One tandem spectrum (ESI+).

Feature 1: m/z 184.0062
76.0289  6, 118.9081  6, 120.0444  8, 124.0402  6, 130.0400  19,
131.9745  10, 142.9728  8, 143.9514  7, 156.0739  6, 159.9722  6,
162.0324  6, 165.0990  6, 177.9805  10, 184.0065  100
No annotation. tR 43 s.

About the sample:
Source: Homo sapiens
Acquired on: maXis
Extract: methanol-water (1:1)
Clinical group: healthy
Method: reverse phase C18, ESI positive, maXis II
Material: feces
Data set: twin study
MassIVE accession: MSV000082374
